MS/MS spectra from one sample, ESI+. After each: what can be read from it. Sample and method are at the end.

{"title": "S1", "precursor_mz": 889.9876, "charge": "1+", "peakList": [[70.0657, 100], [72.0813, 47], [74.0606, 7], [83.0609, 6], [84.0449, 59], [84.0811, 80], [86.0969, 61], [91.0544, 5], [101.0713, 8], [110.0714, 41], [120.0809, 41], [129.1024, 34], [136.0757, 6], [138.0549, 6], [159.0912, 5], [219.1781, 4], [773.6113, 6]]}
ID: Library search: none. No confident formula. By mass alone: 120.0809 C8H10N+, 110.0714 C5H8N3+, 101.0713 C4H9N2O+, 91.0544 C7H7+, 86.0969 C5H12N+, 84.0811 C5H10N+, 84.0449 C4H6NO+, 83.0609 C4H7N2+, 74.0606 C3H8NO+, 72.0813 C4H10N+, 70.0657 C4H8N+. Retention time: 5.3 min.

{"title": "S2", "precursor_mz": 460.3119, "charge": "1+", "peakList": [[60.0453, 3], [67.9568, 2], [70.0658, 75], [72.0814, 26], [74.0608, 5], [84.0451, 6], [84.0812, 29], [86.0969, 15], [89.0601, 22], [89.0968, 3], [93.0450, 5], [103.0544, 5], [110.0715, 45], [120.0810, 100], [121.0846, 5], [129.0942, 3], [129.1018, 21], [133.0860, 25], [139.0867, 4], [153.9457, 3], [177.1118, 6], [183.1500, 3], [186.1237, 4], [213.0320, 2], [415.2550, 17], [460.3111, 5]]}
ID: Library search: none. No confident formula. Mass differences fit C2H7N to 415.2550. By mass alone: 120.0810 C8H10N+, 110.0715 C5H8N3+, 103.0544 C8H7+, 89.0601 C4H9O2+, 86.0969 C5H12N+, 84.0812 C5H10N+, 84.0451 C4H6NO+, 74.0608 C3H8NO+, 72.0814 C4H10N+, 70.0658 C4H8N+. Retention time: 3.2 min.

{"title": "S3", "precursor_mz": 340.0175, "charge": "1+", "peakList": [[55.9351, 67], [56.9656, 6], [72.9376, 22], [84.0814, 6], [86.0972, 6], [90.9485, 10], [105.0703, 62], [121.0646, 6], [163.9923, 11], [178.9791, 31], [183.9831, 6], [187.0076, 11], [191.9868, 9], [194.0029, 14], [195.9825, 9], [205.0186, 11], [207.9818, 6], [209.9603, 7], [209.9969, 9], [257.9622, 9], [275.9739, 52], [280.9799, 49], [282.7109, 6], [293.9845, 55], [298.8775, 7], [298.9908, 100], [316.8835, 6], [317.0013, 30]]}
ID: Probably not a sample metabolite as such: iron adduct ion, FeC12H16N2O4S+. Retention time: 3.3 min.

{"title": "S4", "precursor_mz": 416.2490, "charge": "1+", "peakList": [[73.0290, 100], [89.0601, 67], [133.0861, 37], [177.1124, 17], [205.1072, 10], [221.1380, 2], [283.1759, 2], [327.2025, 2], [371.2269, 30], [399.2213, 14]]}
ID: Likely formula C17H34O10 ([M+NH4]+, ion C17H38NO10+). Likely class: Carboxylic acids and derivatives. Retention time: 3.4 min.
Fragment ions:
m/z 73.0290 C3H5O2+
m/z 89.0601 C4H9O2+
m/z 133.0861 C6H13O3+
m/z 177.1124 C8H17O4+
m/z 205.1072 C9H17O5+
Structure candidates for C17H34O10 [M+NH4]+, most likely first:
O=COCCOCCOCCOCCOCCOCCOCCOCCO (in silico) 21%
none of these 79%

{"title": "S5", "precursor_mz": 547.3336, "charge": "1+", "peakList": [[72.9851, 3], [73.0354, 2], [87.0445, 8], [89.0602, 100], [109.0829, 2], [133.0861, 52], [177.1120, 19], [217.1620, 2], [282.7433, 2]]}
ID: [M+H]+ of C24H50O13, probably dodecaethylene glycol, OCCOCCOCCOCCOCCOCCOCCOCCOCCOCCOCCOCCO. Likely class: Organooxygen compounds. Retention time: 3.5 min.
Fragment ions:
m/z 87.0445 C4H7O2+
m/z 89.0602 C4H9O2+
m/z 133.0861 C6H13O3+
m/z 177.1120 C8H17O4+
Structure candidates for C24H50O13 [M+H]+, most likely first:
dodecaethylene glycol, OCCOCCOCCOCCOCCOCCOCCOCCOCCOCCOCCOCCO 84%
none of these 16%

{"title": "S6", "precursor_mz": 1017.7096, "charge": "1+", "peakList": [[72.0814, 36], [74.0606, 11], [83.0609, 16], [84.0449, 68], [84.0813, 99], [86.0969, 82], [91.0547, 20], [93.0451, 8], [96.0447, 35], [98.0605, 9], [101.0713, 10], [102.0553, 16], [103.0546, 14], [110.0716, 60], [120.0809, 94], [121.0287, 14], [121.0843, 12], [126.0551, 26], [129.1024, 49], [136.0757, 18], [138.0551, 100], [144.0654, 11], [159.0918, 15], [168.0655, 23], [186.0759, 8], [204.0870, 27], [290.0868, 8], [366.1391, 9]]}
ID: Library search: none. No confident formula. By mass alone: 159.0918 C10H11N2+, 144.0654 C6H10NO3+, 126.0551 C6H8NO2+, 120.0809 C8H10N+, 110.0716 C5H8N3+, 103.0546 C8H7+, 102.0553 C4H8NO2+, 101.0713 C4H9N2O+, 98.0605 C5H8NO+, 96.0447 C5H6NO+, 93.0451 C5H5N2+, 91.0547 C7H7+, 86.0969 C5H12N+, 84.0813 C5H10N+, 84.0449 C4H6NO+, 83.0609 C4H7N2+, 74.0606 C3H8NO+, 72.0814 C4H10N+. Retention time: 5.1 min.

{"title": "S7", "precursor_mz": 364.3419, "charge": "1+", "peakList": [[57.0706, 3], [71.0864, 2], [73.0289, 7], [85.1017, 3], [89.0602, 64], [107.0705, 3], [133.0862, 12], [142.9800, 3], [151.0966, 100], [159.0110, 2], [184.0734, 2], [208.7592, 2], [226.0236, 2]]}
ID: Tentatively 2-[2-(2-tetradecoxyethoxy)ethoxy]ethanol, CCCCCCCCCCCCCCOCCOCCOCCO or a related isomer (C20H42O4, [M+NH4]+). Retention time: 8.2 min.
Fragment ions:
m/z 73.0289 C3H5O2+
m/z 151.0966 C6H15O4+
Structure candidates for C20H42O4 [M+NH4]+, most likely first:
2-[2-(2-tetradecoxyethoxy)ethoxy]ethanol, CCCCCCCCCCCCCCOCCOCCOCCO 59%
none of these 41%

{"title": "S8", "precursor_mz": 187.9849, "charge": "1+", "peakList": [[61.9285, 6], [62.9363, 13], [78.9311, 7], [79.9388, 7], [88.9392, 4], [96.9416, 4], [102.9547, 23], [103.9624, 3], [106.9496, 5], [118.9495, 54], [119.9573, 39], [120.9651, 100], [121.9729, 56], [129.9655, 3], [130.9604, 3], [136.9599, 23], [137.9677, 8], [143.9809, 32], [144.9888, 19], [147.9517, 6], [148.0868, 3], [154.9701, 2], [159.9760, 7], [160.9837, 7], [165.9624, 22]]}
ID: Likely inorganic or metal-containing ion. Retention time: 12.1 min.

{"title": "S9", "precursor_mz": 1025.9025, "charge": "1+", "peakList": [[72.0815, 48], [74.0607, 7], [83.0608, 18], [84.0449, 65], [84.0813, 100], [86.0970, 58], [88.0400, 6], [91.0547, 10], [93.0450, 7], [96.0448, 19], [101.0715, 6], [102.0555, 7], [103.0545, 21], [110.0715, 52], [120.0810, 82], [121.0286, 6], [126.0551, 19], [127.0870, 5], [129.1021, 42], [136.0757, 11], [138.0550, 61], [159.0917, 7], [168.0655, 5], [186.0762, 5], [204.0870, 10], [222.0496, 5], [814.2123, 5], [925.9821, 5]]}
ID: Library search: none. No confident formula. By mass alone: 159.0917 C10H11N2+, 120.0810 C8H10N+, 110.0715 C5H8N3+, 103.0545 C8H7+, 102.0555 C4H8NO2+, 101.0715 C4H9N2O+, 96.0448 C5H6NO+, 93.0450 C5H5N2+, 91.0547 C7H7+, 88.0400 C3H6NO2+, 86.0970 C5H12N+, 84.0813 C5H10N+, 84.0449 C4H6NO+, 83.0608 C4H7N2+, 74.0607 C3H8NO+, 72.0815 C4H10N+. Retention time: 5.9 min.

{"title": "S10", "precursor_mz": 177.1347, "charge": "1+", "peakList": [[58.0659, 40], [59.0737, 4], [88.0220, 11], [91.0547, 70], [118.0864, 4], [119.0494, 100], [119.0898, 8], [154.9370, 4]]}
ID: Best ion formula, uncertain: C6H17N4O2+. This spectrum alone may not be enough to confirm it. Some main peaks are unassigned, so the spectrum may be mixed. Retention time: 0.3 min.

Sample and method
Sample origin: Mus musculus (infected with Trypanosoma cruzi)
Acquired on: Q Exactive
Preparation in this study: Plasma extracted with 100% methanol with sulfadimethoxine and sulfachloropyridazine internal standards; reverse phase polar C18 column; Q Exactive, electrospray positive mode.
Run details: treatment: untreated; extract: methanol (100%); latitude and longitude as deposited: 35.19 N, 97.44 W; health: acute Chagas disease; material: blood plasma; method: polar C18, positive mode, Q Exactive
Data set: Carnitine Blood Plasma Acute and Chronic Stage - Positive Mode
